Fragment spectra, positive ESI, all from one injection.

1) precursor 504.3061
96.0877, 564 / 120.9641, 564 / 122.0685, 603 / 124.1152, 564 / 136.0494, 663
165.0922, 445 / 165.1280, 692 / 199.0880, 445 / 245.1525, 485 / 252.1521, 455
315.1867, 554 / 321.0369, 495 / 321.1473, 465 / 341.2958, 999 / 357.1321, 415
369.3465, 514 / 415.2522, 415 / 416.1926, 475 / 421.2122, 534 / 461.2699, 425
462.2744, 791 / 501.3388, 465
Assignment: Composition C23H48NNaO7P+; not identified further. A better scan would help confirm this. Retention 445 s.

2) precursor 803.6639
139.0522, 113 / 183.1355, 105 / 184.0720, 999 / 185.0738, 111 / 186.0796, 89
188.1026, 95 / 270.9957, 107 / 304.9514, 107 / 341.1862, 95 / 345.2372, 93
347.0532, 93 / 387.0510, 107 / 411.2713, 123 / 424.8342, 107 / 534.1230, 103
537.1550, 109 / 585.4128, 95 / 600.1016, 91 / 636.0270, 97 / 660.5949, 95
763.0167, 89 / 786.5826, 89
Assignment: Ion formula probably C45H92N2O7P+. Retention 452 s.
Peak formulas, by exact mass: 139.0522 C4H12O3P+; 184.0720 C5H15NO4P+; 660.5949 C42H78NO4+ (C3H14NO3P lost)

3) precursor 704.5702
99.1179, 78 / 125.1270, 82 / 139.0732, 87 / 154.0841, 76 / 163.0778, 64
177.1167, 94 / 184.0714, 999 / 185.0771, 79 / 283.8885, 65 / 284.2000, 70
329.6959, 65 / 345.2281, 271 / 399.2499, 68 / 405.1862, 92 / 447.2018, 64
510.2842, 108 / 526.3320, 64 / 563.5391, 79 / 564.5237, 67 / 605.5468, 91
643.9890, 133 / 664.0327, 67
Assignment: A weak lead: SM 33:2;O2, C38H75N2O6P, [M+NH4]+. Confidence 0.57. Retention 455 s.
Peak formulas, by exact mass: 99.1179 C7H15+; 184.0714 C7H10N3O3+

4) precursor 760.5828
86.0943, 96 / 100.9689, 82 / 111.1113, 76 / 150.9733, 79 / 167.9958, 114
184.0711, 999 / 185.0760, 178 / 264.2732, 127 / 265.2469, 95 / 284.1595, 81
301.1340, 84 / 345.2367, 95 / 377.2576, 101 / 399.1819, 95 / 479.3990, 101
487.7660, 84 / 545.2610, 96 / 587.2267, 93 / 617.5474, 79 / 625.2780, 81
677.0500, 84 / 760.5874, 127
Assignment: Composition C42H83NO8P+; not identified further. Retention 456 s.

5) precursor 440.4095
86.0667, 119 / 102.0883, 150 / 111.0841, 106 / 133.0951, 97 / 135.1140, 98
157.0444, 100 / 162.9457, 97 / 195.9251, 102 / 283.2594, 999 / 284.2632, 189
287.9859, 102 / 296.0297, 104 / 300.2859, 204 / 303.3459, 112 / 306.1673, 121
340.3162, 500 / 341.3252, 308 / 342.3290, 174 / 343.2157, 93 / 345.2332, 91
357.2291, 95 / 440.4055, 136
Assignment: Ion formula probably C27H54NO3+. A better scan would help confirm this. Some main peaks are unassigned, so the spectrum may be mixed. Retention 461 s.

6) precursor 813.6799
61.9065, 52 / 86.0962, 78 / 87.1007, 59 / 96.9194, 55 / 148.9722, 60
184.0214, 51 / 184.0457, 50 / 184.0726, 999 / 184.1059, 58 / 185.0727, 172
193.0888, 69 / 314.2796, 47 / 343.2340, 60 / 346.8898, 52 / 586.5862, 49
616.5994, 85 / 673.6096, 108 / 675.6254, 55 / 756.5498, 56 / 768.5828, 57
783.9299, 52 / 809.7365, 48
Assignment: Ion formula probably C47H94N2O6P+. Confidence 0.57. Retention 478 s.
Peak formulas, by exact mass: 86.0962 C5H12N+; 184.0726 C5H15NO4P+; 343.2340 C14H36N2O5P+

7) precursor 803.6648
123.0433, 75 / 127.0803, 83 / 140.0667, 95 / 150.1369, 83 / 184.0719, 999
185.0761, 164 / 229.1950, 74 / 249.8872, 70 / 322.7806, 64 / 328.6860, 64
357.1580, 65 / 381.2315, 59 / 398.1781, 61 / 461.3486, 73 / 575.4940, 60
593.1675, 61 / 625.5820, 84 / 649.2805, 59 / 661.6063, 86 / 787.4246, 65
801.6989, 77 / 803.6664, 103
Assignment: Ion formula probably C45H92N2O7P+. Confidence 0.57. Retention 484 s.
Peak formulas, by exact mass: 123.0433 C7H7O2+; 184.0719 C5H15NO4P+; 229.1950 C17H25+; 575.4940 C32H68N2O4P+; 803.6664 C45H92N2O7P+ (precursor)

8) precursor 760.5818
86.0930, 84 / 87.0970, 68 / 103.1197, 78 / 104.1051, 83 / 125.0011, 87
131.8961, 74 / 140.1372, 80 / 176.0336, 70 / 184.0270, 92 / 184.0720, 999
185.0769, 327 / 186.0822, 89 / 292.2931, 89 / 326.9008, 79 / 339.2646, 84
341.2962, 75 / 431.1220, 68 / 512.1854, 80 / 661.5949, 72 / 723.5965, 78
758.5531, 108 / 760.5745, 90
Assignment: Probably PC 34:1, C42H82NO8P, as [M+H]+. Confidence 0.74. Retention 486 s.
Peak formulas, by exact mass: 125.0011 C2H6O4P+; 176.0336 C9H6NO3+; 184.0720 C5H15NO4P+; 339.2646 C17H40O4P+

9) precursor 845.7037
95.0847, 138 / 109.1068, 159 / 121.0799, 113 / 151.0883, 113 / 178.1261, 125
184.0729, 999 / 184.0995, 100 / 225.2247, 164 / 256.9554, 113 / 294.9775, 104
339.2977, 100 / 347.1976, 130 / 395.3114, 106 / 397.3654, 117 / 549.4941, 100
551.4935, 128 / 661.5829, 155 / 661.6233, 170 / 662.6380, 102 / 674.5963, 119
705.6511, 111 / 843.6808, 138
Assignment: A weak lead: PC O-40:2, C48H94NO7P, [M+NH4]+. A better scan would help confirm this. Confidence 0.68. Retention 488 s.
Peak formulas, by exact mass: 95.0847 C7H11+; 184.0729 C5H15NO4P+; 397.3654 C25H49O3+

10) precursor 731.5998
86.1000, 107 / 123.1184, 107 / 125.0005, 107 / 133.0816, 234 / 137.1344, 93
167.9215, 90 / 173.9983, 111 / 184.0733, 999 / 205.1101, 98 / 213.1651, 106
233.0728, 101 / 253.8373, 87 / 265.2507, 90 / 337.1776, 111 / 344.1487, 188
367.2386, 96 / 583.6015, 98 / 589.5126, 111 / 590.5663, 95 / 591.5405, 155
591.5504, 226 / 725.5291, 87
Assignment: Ion formula probably C41H84N2O6P+. A better scan would help confirm this. Confidence 0.88. Retention 492 s.
Peak formulas, by exact mass: 125.0005 C2H6O4P+; 184.0733 C5H15NO4P+; 213.1651 C16H21+; 265.2507 C18H33O+; 590.5663 C35H77NO3P+ (C6H7NO3 lost)

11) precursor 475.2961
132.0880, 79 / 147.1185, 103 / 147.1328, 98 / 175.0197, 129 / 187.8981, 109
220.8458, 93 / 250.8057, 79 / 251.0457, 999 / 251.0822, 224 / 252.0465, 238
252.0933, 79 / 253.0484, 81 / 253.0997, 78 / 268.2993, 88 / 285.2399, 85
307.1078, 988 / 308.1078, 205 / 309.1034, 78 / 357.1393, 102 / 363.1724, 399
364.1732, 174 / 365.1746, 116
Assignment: Ion formula probably C28H44O4P+. A better scan would help confirm this. Confidence 0.88. Retention 493 s.
Ranked candidates for C28H43O4P [M+H]+: CC(C)(C)CC(C)(C)c1ccc(OP(=O)(O)Oc2ccc(C(C)(C)CC(C)(C)C)cc2)cc1 16%; bis(4-tert-butylphenyl) 2-ethylhexyl phosphate, CCCCC(CC)COP(=O)(Oc1ccc(C(C)(C)C)cc1)Oc1ccc(C(C)(C)C)cc1 10%; bis(2,4-ditert-butylphenyl) hydrogen phosphate, CC(C)(C)c1ccc(OP(=O)(O)Oc2ccc(C(C)(C)C)cc2C(C)(C)C)c(C(C)(C)C)c1 5%; bis(4-octylphenyl) hydrogen phosphate, CCCCCCCCc1ccc(OP(=O)(O)Oc2ccc(CCCCCCCC)cc2)cc1 3%; not listed 66%
Peak formulas, by exact mass: 251.0457 C12H12O4P+; 251.0822 C13H16O3P+; 307.1078 C16H20O4P+ (C12H24 lost); 363.1724 C20H28O4P+ (C8H16 lost)

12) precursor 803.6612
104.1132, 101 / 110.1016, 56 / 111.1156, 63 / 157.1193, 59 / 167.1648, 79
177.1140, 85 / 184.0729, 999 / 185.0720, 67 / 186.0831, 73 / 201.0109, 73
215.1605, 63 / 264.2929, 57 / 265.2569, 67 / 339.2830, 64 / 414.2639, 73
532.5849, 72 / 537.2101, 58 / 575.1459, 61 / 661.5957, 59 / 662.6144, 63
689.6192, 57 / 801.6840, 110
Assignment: A weak lead: SM 40:1;O3, C45H91N2O7P, [M+H]+. Confidence 0.57. Retention 506 s.
Peak formulas, by exact mass: 111.1156 C8H15+; 184.0729 C5H15NO4P+; 532.5849 C37H74N+

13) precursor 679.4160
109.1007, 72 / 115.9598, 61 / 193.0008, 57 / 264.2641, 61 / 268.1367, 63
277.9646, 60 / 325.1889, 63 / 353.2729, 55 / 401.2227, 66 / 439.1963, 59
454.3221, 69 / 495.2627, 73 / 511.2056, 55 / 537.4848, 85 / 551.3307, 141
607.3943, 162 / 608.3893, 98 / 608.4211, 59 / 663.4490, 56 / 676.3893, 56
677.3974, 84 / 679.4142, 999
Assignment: Ion formula probably C39H60NaO8+. Another ion of the same compound would help confirm this. Retention 510 s.

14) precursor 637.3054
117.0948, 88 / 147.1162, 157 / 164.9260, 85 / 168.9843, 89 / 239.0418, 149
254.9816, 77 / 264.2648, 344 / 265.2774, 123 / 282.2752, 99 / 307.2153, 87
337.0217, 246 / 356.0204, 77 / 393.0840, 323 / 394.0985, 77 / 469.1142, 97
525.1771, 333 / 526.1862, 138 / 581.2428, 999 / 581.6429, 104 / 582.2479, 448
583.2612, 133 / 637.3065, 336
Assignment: Mass differences fit C4H8 to 581.2428. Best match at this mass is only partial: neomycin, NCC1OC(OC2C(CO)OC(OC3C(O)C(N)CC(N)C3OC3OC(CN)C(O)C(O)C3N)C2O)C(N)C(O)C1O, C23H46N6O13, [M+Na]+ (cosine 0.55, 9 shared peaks). Retention 520 s.

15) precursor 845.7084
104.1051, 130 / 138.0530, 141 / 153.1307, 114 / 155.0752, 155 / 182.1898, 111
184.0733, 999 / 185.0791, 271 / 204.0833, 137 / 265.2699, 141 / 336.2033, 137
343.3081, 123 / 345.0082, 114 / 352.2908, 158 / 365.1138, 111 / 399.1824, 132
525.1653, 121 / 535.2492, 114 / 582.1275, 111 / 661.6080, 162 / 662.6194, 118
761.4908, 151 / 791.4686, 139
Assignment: A weak lead: PC O-40:2, C48H94NO7P, [M+NH4]+. Retention 524 s.

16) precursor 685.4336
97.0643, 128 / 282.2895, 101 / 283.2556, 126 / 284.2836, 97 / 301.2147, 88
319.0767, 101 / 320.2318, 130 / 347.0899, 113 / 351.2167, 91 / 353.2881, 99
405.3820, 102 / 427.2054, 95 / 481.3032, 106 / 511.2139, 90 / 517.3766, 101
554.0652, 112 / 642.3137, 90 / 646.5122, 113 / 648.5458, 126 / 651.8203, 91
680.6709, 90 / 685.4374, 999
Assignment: Composition C42H63NaO4P+; not identified further. Another ion of the same compound would help confirm this. Retention 537 s.

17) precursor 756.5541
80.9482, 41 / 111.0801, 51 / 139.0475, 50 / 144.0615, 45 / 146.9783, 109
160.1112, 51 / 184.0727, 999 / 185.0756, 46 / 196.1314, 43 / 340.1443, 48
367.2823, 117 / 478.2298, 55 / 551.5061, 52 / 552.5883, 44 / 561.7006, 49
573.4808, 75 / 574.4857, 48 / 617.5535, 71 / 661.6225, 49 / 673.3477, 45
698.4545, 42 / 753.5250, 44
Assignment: Probably PC 34:3, C42H78NO8P, as [M+H]+. Confidence 0.77. Retention 538 s.
Peak formulas, by exact mass: 111.0801 C7H11O+; 160.1112 C11H14N+; 184.0727 C5H15NO4P+; 367.2823 C22H39O4+; 574.4857 C36H64NO4+ (C6H15O4P lost); 617.5535 C40H73O4+ (C2H6NO4P lost)

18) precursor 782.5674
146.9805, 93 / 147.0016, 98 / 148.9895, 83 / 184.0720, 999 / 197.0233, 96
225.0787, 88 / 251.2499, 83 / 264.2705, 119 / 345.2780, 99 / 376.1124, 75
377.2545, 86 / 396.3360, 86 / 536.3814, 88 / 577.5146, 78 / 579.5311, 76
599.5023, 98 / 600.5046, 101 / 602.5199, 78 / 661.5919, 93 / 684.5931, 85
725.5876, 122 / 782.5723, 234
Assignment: Probably PC 36:4, C44H80NO8P, as [M+H]+. Confidence 0.74. Retention 538 s.
Peak formulas, by exact mass: 184.0720 C5H15NO4P+; 264.2705 C18H34N+; 345.2780 C23H37O2+; 599.5023 C39H67O4+ (C5H14NO4P lost); 684.5931 C44H78NO4+ (H3PO4 lost); 782.5723 C44H81NO8P+ (precursor)

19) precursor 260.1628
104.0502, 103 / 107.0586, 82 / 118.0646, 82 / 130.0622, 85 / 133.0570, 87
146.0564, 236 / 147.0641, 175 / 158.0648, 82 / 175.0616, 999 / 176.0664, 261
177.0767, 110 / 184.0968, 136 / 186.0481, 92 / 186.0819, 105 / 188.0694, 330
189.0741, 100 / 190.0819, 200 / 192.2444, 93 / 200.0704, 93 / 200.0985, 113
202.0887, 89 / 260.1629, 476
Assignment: Ion C16H22NO2+, likely [M+H]+ of C16H21NO2; structure open. Retention 545 s.

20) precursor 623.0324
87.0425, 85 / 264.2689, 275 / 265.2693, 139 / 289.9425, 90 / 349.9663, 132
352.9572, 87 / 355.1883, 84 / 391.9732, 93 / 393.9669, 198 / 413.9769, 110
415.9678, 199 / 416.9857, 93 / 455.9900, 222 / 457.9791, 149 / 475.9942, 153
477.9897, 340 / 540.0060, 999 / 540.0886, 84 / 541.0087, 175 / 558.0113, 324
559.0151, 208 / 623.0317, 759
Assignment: Mass differences fit CH2O2 + H2O to 559.0151. Retention 569 s.

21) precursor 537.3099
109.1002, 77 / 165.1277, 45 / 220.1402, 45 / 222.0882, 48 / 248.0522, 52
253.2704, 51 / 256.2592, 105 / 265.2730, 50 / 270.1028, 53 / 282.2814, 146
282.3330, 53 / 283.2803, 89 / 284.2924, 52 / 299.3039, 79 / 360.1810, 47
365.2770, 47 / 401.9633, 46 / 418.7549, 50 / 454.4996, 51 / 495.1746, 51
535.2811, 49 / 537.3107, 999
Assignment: Ion formula probably C33H42N2NaO3+. Another ion of the same compound would help confirm this. Retention 571 s.

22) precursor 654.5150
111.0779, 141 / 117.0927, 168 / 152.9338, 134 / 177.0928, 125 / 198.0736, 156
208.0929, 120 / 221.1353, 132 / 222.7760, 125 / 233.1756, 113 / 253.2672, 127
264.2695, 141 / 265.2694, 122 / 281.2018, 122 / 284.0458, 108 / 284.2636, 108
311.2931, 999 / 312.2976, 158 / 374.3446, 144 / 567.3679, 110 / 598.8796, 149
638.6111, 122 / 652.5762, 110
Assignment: Ion formula probably C34H72NO10+. A better scan would help confirm this. Retention 572 s.

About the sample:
Organism listed for the study: Homo sapiens
MS platform: maXis
Preparation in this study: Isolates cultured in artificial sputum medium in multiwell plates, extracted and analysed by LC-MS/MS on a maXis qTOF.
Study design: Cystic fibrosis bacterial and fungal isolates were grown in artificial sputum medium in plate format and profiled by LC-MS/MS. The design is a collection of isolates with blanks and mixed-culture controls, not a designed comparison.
Medium: artificial sputum medium
Material: culture
Data set: CF Strains ASM Media
